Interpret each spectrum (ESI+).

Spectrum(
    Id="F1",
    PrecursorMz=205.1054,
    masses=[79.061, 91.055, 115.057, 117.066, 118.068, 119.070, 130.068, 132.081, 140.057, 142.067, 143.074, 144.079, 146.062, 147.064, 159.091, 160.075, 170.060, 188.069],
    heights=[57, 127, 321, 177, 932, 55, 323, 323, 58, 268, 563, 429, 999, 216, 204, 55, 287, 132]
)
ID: Reads as calcium adduct ion (CaC6H19N3O2+). Estimated probability 0.71. Retention time: 1.5 min.

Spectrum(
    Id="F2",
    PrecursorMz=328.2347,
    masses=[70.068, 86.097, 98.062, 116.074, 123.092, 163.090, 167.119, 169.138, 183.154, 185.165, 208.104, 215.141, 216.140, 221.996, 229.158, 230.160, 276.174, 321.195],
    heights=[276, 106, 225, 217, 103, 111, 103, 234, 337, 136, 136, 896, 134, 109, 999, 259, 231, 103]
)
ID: Best ion formula, uncertain: C14H34NO7+. This spectrum alone may not be enough to confirm it. Some main peaks are unassigned, so the spectrum may be mixed. Retention time: 2.2 min.

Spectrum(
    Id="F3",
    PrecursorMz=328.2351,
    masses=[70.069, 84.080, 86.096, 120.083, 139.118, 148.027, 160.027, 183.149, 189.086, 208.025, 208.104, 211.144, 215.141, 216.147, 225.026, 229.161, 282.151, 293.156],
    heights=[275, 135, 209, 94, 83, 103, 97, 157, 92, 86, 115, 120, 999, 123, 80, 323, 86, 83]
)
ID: Best ion formula, uncertain: C14H34NO7+. This spectrum alone may not be enough to confirm it. Some main peaks are unassigned, so the spectrum may be mixed. Retention time: 2.2 min.

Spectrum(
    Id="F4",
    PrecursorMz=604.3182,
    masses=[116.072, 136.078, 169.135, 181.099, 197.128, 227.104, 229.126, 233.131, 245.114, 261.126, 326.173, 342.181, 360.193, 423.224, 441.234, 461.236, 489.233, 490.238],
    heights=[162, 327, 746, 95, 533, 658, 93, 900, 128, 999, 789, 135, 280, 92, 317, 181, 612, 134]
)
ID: Tentatively CC(C)C(N)C(=O)N1CCCC1C(=O)NC(Cc1ccc(O)cc1)C(=O)N1CCCC1C(=O)NC(CCC(N)=O)C(=O)O or a related isomer (C29H42N6O8, [M+H]+). The selected precursor is its M+1 isotope peak. Estimated probability 0.68. Retention time: 2.2 min.

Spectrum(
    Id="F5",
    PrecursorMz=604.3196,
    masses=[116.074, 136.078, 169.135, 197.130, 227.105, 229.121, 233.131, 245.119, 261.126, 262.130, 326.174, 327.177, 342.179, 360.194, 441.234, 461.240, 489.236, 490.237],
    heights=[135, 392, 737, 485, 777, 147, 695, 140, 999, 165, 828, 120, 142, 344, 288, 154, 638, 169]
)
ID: Tentatively CC(C)C(N)C(=O)N1CCCC1C(=O)NC(Cc1ccc(O)cc1)C(=O)N1CCCC1C(=O)NC(CCC(N)=O)C(=O)O or a related isomer (C29H42N6O8, [M+H]+). The selected precursor is its M+1 isotope peak. Estimated probability 0.69. Retention time: 2.3 min.

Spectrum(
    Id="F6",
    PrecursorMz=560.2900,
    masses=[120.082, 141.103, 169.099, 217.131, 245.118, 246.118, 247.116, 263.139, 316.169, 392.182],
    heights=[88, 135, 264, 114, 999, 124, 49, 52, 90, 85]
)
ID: Likely formula C24H41N5O10 ([M+H]+, ion C24H42N5O10+). This scan alone may not settle the call. Estimated probability 0.81. Retention time: 2.3 min.
Annotated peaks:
- 120.082 = C8H10N+
- 141.103 = C7H13N2O+
- 169.099 = C8H13N2O2+
- 245.118 = C15H17O3+
- 247.116 = C11H19O6+
- 263.139 = C14H19N2O3+
- 316.169 = C10H26N3O8+
Candidates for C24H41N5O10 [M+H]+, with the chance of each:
- CCC(C)C(NC(=O)C(CCC(=O)O)NC(=O)C(N)C(C)O)C(=O)N1CCCC1C(=O)NC(C(=O)O)C(C)O (in silico), p=10%
- CC(C)CC(NC(=O)C(CCC(=O)O)NC(=O)C(N)C(C)O)C(=O)N1CCCC1C(=O)NC(C(=O)O)C(C)O (in silico), p=6%
- other, p=84%

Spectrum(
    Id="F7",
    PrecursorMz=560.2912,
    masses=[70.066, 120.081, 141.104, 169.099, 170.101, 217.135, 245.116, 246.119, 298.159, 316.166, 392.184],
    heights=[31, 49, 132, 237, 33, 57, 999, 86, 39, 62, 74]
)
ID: Likely formula C24H41N5O10 ([M+H]+, ion C24H42N5O10+). This scan alone may not settle the call. Estimated probability 0.82. Retention time: 2.3 min.
Annotated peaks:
- 120.081 = C8H10N+
- 169.099 = C13H13+
- 217.135 = C13H17N2O+
Candidates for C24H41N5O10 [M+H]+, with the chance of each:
- CCC(C)C(NC(=O)C(CCC(=O)O)NC(=O)C(N)C(C)O)C(=O)N1CCCC1C(=O)NC(C(=O)O)C(C)O (in silico), p=10%
- CC(C)CC(NC(=O)C(CCC(=O)O)NC(=O)C(N)C(C)O)C(=O)N1CCCC1C(=O)NC(C(=O)O)C(C)O (in silico), p=6%
- other, p=84%

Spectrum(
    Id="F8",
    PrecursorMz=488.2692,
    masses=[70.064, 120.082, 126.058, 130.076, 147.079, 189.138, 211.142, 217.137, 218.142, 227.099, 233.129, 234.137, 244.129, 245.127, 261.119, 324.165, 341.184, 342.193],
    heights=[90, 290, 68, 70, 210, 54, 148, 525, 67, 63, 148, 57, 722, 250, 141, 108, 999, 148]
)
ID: Best ion formula, uncertain: C21H38N5O8+. This spectrum alone may not be enough to confirm it. Estimated probability 0.68. Retention time: 2.3 min.
Annotated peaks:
- 70.064 = C4H8N+
- 120.082 = C8H10N+
- 189.138 = C12H17N2+
- 227.099 = C5H15N4O6+
- 233.129 = C13H17N2O2+
- 234.137 = C11H16N5O+
- 244.129 = C10H18N3O4+
- 261.119 = C9H17N4O5+

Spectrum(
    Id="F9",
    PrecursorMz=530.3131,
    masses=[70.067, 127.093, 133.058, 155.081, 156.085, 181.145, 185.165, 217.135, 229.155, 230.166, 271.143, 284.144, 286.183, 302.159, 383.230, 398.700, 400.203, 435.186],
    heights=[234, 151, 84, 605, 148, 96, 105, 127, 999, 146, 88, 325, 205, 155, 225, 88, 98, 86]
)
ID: Best ion formula, uncertain: C30H44NO7+. This spectrum alone may not be enough to confirm it. Some main peaks are unassigned, so the spectrum may be mixed. Retention time: 2.5 min.

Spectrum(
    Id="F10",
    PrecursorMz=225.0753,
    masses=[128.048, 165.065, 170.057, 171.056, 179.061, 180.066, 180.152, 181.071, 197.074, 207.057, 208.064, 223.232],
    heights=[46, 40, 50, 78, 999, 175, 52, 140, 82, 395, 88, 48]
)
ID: Best ion formula, uncertain: C12H9N4O+. Retention time: 2.8 min.

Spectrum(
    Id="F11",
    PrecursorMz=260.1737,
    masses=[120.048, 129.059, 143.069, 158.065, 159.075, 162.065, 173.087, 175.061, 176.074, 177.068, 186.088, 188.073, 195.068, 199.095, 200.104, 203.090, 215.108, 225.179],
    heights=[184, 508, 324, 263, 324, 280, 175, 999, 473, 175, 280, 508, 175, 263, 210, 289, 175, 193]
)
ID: Reads as calcium adduct ion (CaC15H26N+). This scan alone may not settle the call. Estimated probability 0.75. Retention time: 3.1 min.

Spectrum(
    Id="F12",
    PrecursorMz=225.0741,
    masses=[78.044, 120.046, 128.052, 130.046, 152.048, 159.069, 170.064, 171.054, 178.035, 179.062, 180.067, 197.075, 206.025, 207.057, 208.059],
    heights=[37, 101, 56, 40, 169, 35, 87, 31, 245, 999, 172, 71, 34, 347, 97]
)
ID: Best ion formula, uncertain: C11H13O5+. This scan alone may not settle the call. Some main peaks are unassigned, so the spectrum may be mixed. Retention time: 3.1 min.

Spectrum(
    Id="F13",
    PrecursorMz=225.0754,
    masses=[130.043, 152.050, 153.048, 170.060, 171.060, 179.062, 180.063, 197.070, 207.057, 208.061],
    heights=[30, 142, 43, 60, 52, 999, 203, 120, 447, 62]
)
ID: Best ion formula, uncertain: C12H9N4O+. Retention time: 3.3 min.

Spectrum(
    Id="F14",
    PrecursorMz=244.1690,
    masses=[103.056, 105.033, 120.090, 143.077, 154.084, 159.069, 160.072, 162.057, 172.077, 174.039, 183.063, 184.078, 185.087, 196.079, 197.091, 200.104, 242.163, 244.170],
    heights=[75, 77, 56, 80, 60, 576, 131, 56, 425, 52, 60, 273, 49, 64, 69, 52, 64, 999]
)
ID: Likely formula C16H21NO ([M+H]+, ion C16H22NO+). Estimated probability 0.84. Retention time: 3.4 min.
Annotated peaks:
- 105.033 = C7H5O+ (loss of C9H17N)
- 172.077 = C11H10NO+ (loss of C5H12)

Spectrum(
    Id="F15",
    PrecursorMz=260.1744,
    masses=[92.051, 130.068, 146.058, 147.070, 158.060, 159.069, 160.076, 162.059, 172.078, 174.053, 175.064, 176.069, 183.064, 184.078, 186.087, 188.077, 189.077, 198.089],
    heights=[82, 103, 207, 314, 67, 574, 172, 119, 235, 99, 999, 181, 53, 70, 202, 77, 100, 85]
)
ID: Reads as calcium adduct ion (CaC15H26N+). Estimated probability 0.82. Retention time: 3.6 min.

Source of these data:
Sample origin: Pseudomonas aeruginosa
MS platform: microTOF LC
Preparation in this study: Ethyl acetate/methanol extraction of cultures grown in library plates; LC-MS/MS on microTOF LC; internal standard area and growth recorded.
Extract: ethyl acetate/methanol
Strain: PA14
Genotype: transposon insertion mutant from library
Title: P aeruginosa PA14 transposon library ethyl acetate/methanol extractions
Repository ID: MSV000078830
